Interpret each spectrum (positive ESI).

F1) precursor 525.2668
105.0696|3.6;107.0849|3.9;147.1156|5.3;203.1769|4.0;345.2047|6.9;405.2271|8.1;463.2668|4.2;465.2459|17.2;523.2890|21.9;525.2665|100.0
Tentative composition C25H42NaO10+. A better scan would help confirm this. (p = 0.63). Retention time: 239 s.
Peak assignments: 105.0696 C8H9+; 107.0849 C8H11+; 345.2047 C19H30NaO4+; 463.2668 C24H40NaO7+; 465.2459 C23H38NaO8+; 525.2665 C25H42NaO10+ (precursor)

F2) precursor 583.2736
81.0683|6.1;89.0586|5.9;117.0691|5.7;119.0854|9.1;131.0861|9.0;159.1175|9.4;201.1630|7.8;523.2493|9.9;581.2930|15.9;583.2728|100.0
Tentative composition C27H44NaO12+. (p = 0.61). Retention time: 227 s.
Peak assignments: 117.0691 C9H9+; 119.0854 C9H11+; 131.0861 C10H11+; 159.1175 C12H15+; 201.1630 C15H21+; 523.2493 C25H40NaO10+; 583.2728 C27H44NaO12+ (precursor)

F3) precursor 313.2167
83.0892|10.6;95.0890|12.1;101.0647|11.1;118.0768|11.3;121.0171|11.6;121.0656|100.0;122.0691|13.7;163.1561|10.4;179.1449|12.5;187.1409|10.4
Ion formula C21H29O2+; adduct and structure open. Retention time: 225 s.

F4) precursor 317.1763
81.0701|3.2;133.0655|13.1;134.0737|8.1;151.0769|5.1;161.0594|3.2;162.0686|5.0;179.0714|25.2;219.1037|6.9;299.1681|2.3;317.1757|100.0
Likely formula C19H24O4 ([M+H]+, ion C19H25O4+). (p = 0.71). Retention time: 215 s.
Peak assignments: 81.0701 C6H9+; 133.0655 C9H9O+; 134.0737 C9H10O+•; 161.0594 C10H9O2+; 179.0714 C10H11O3+; 317.1757 C19H25O4+ (precursor)

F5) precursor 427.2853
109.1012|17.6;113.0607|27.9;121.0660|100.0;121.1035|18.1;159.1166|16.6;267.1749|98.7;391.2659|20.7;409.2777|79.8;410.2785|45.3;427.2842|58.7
Fragments with one fitting formula: 159.1166 C12H15+, 113.0607 C6H9O2+, 109.1012 C8H13+. Formula: undetermined. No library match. Retention time: 243 s.

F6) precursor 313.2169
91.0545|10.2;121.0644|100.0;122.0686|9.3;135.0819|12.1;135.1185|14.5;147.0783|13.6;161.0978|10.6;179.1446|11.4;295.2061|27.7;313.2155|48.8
Ion formula C21H29O2+; adduct and structure open. A better scan would help confirm this. (p = 0.97). Retention time: 224 s.
Candidates for C21H28O2 [M+H]+, with the chance of each: Delta(1)-progesterone, CC(=O)C1CCC2C3CCC4=CC(=O)C=CC4(C)C3CCC12C 30%; 18-hydroxypregna-1,4,20-trien-3-one, C=CC1CCC2C3CCC4=CC(=O)C=CC4(C)C3CCC12CO 13%; something else 57%
Peak assignments: 91.0545 C7H7+; 121.0644 C8H9O+; 295.2061 C21H27O+; 313.2155 C21H29O2+ (precursor)

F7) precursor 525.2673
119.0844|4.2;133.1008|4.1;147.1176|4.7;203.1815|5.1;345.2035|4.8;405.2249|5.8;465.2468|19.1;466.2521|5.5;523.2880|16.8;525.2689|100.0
Tentative composition C25H42NaO10+. A better scan would help confirm this. (p = 0.65). Retention time: 241 s.
Peak assignments: 133.1008 C10H13+; 147.1176 C11H15+; 345.2035 C19H30NaO4+; 405.2249 C21H34NaO6+; 465.2468 C23H38NaO8+; 525.2689 C25H42NaO10+ (precursor)

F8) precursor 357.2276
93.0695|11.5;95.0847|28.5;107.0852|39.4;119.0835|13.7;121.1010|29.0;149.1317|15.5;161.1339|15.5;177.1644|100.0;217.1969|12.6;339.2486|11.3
Likely formula C19H32O6 ([M+H]+, ion C19H33O6+). (p = 0.81). Retention time: 239 s.
Peak assignments: 93.0695 C7H9+; 95.0847 C7H11+; 107.0852 C8H11+; 121.1010 C9H13+; 149.1317 C11H17+; 177.1644 C13H21+

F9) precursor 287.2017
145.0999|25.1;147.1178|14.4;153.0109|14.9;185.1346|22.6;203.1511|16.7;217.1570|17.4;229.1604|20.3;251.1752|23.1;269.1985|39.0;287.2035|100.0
Fragments with one fitting formula: 147.1178 C11H15+. Formula: undetermined. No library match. Retention time: 212 s.

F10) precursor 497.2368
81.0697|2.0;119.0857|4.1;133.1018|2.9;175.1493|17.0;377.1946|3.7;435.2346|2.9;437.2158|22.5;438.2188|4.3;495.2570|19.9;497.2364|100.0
Tentative composition C23H38NaO10+. Retention time: 219 s.

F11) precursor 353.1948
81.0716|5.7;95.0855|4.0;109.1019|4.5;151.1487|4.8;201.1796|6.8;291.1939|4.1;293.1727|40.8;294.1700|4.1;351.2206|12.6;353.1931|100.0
Tentative composition C17H30NaO6+. (p = 0.54). Retention time: 234 s.
Peak assignments: 95.0855 C7H11+; 109.1019 C8H13+; 151.1487 C11H19+; 291.1939 C16H28NaO3+; 293.1727 C15H26NaO4+; 353.1931 C17H30NaO6+ (precursor)

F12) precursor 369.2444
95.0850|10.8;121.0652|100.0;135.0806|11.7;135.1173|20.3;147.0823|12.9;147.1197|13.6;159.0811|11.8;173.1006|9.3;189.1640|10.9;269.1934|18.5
Likely formula C24H32O3 ([M+H]+, ion C24H33O3+). Class: Steroids and steroid derivatives. A better scan would help confirm this. (p = 0.91). Retention time: 248 s.
Candidates for C24H32O3 [M+H]+, with the chance of each: CC(C=CC(=O)O)C1CCC2C3CCC4=CC(=O)C=CC4(C)C3CCC12C 42%; something else 58%
Peak assignments: 95.0850 C7H11+; 121.0652 C8H9O+; 135.0806 C9H11O+; 135.1173 C10H15+; 159.0811 C11H11O+; 189.1640 C14H21+

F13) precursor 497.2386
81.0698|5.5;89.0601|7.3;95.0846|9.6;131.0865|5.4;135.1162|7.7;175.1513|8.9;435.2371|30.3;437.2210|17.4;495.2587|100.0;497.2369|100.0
Ion formula C25H37O10+; adduct and structure open. A better scan would help confirm this. Retention time: 216 s.

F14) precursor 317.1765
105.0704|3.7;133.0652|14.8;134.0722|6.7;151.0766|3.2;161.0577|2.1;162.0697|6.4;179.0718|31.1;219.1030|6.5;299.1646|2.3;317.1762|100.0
Tentative composition C19H25O4+. A better scan would help confirm this. Retention time: 216 s.

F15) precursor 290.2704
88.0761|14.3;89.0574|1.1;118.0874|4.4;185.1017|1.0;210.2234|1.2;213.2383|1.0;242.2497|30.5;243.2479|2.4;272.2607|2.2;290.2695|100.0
Tentative composition C16H36NO3+. Retention time: 237 s.

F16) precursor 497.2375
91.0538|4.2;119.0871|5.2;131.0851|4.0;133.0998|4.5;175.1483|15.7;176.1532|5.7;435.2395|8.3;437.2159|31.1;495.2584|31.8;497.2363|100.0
Tentative composition C25H37O10+. A better scan would help confirm this. (p = 0.90). Retention time: 218 s.
Peak assignments: 91.0538 C7H7+; 131.0851 C10H11+; 175.1483 C13H19+; 435.2395 C24H35O7+; 437.2159 C23H33O8+; 497.2363 C25H37O10+ (precursor)

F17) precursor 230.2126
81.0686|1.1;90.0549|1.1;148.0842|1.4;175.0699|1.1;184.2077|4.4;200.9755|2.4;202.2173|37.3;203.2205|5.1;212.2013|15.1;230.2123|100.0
Likely formula C13H27NO2 ([M+H]+, ion C13H28NO2+). A better scan would help confirm this. (p = 0.84). Retention time: 220 s.
Peak assignments: 202.2173 C12H28NO+; 212.2013 C13H26NO+; 230.2123 C13H28NO2+ (precursor)

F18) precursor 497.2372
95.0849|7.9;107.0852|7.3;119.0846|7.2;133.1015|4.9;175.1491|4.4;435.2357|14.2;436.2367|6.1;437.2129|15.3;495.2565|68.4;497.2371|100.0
Tentative composition C25H37O10+. A better scan would help confirm this. Retention time: 215 s.

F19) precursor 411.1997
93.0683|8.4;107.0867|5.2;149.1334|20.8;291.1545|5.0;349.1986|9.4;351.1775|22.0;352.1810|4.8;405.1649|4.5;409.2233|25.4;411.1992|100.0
Tentative composition C19H32NaO8+. A better scan would help confirm this. (p = 0.81). Retention time: 215 s.
Peak assignments: 149.1334 C11H17+; 349.1986 C18H30NaO5+; 351.1775 C17H28NaO6+; 411.1992 C19H32NaO8+ (precursor)

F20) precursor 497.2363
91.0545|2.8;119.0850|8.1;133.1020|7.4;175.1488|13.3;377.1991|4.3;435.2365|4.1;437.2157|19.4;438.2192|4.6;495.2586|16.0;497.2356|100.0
Tentative composition C23H38NaO10+. (p = 0.68). Retention time: 220 s.
Peak assignments: 91.0545 C7H7+; 119.0850 C9H11+; 133.1020 C10H13+; 175.1488 C13H19+; 435.2365 C22H36NaO7+; 437.2157 C21H34NaO8+; 497.2356 C23H38NaO10+ (precursor)

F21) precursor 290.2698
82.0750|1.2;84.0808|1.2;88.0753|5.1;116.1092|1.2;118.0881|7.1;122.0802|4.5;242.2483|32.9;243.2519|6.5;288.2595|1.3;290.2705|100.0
Ion formula C16H36NO3+; adduct and structure open. A better scan would help confirm this. (p = 0.95). Retention time: 236 s.
Candidates for C16H36NO3 [M]+, with the chance of each: dodecyl-hydroxy-bis(2-hydroxyethyl)azanium, CCCCCCCCCCCC[N+](O)(CCO)CCO 30%; something else 70%
Peak assignments: 88.0753 C4H10NO+; 242.2483 C15H32NO+; 290.2705 C16H36NO3+ (precursor)

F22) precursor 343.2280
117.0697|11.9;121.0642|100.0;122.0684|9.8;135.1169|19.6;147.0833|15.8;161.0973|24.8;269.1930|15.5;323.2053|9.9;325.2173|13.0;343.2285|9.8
Likely formula C22H30O3 ([M+H]+, ion C22H31O3+). Class: Steroids and steroid derivatives. (p = 0.82). Retention time: 219 s.
Candidates for C22H30O3 [M+H]+, with the chance of each: boldenone propionate, CCC(=O)OC1CCC2C3CCC4=CC(=O)C=CC4(C)C3CCC12C 11%; CC(=O)COC1CCC2C3CCC4=CC(=O)C=CC4(C)C3CCC12C 6%; CC12C=CC(=O)C=C1CCC1C2CCC2(C)C(CCC(=O)O)CCC12 5%; 3-oxo-23,24-bisnorchola-1,4-dien-22-oate, CC(C(=O)O)C1CCC2C3CCC4=CC(=O)C=CC4(C)C3CCC12C 5%; something else 73%
Peak assignments: 117.0697 C9H9+; 121.0642 C8H9O+; 135.1169 C10H15+; 325.2173 C22H29O2+; 343.2285 C22H31O3+ (precursor)

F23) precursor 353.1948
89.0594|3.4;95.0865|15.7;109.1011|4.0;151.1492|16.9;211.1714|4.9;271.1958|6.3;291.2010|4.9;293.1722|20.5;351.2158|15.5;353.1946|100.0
Tentative composition C17H30NaO6+. A better scan would help confirm this. (p = 0.82). Retention time: 246 s.
Peak assignments: 89.0594 C4H9O2+; 95.0865 C7H11+; 109.1011 C8H13+; 151.1492 C11H19+; 293.1722 C15H26NaO4+; 353.1946 C17H30NaO6+ (precursor)

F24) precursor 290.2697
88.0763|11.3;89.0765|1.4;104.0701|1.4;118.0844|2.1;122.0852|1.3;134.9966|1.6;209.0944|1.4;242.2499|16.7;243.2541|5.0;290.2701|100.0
Tentative composition C16H36NO3+. Retention time: 238 s.

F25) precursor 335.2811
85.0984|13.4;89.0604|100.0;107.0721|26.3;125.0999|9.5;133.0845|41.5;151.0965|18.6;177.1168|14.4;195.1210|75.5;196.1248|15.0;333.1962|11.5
Ion formula C18H39O5+; adduct and structure open. A better scan would help confirm this. Retention time: 248 s.

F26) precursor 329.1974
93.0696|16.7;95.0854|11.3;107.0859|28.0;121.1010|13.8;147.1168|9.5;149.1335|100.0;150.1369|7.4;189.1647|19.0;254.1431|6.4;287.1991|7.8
Likely formula C17H28O6 ([M+H]+, ion C17H29O6+). Class: Carboxylic acids and derivatives. (p = 0.86). Retention time: 211 s.
Peak assignments: 93.0696 C7H9+; 95.0854 C7H11+; 107.0859 C8H11+; 121.1010 C9H13+; 147.1168 C11H15+; 149.1335 C11H17+; 189.1647 C14H21+

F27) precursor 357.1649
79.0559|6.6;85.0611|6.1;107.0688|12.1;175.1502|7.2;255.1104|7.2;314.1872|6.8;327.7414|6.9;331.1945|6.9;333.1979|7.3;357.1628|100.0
Formula: undetermined. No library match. Retention time: 216 s.

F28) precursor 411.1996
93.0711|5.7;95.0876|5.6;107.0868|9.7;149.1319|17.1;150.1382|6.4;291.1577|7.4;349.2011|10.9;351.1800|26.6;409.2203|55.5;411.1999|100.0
Likely formula C19H32O8 ([M+Na]+, ion C19H32NaO8+). Retention time: 211 s.

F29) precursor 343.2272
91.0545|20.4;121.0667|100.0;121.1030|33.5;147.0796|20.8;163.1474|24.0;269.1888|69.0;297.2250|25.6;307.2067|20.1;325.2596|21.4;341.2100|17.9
Likely formula C22H30O3 ([M+H]+, ion C22H31O3+). Much of the strong signal is not assigned to this ion. Retention time: 226 s.

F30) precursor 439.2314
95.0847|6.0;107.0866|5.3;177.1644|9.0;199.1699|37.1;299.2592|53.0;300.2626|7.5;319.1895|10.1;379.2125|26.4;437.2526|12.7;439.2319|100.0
Tentative composition C21H36NaO8+. A better scan would help confirm this. (p = 0.87). Retention time: 236 s.
Peak assignments: 95.0847 C7H11+; 177.1644 C13H21+; 199.1699 C12H23O2+; 299.2592 C18H35O3+; 379.2125 C21H31O6+; 439.2319 C21H36NaO8+ (precursor)

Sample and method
Sample origin: Homo sapiens
Mass spectrometer: maXis
This injection: material: feces (swab extract); extract: 90% ethanol
Dataset: AMG 500 09202016
